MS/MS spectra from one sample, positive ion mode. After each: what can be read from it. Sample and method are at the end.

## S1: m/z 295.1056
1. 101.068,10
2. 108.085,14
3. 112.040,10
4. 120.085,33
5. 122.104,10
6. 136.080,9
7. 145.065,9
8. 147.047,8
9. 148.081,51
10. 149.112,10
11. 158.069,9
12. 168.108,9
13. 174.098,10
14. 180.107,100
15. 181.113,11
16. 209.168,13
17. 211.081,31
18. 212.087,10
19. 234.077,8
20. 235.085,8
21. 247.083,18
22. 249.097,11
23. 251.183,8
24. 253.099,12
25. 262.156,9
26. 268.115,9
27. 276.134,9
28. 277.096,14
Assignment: Precursor loses H2O to 277.096. Low-mass fragments fit 112.040 C5H6NO2+. No confident formula. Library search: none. It comes off at 4.4 min.

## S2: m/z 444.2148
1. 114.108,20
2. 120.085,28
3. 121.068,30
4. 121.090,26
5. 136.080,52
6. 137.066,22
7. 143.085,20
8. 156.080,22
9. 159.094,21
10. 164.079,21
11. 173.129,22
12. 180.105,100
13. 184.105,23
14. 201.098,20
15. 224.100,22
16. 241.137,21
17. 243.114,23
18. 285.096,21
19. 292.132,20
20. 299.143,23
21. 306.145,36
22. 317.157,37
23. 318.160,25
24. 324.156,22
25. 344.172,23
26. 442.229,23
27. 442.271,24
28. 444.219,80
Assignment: Precursor loses C8H13NO5 to 241.137. Low-mass fragments fit 156.080 C11H10N+, 143.085 C11H11+. No confident formula. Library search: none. It comes off at 4.4 min.

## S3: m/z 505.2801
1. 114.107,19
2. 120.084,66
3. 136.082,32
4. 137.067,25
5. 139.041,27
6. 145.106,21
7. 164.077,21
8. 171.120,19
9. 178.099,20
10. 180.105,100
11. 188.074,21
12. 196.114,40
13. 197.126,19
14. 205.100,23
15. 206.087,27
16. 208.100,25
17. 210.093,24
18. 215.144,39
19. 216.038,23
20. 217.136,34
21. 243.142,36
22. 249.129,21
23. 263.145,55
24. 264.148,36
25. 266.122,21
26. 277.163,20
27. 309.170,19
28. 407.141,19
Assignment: Ion formula probably C24H45N2O5S2+. The call may need more than this one scan. It comes off at 4.5 min.
Fragment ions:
263.145 C16H23OS+
249.129 C15H21OS+
243.142 C13H23O2S+
217.136 C10H21N2OS+
215.144 C15H19O+
210.093 C11H16NOS+
208.100 C8H18NO3S+
196.114 C11H18NS+
188.074 C8H14NO2S+
180.105 C7H18NO2S+
171.120 C10H19S+
120.084 C5H14NS+

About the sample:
Listed for the study as a whole: Homo sapiens, Rattus norvegicus
MS platform: maXis
Preparation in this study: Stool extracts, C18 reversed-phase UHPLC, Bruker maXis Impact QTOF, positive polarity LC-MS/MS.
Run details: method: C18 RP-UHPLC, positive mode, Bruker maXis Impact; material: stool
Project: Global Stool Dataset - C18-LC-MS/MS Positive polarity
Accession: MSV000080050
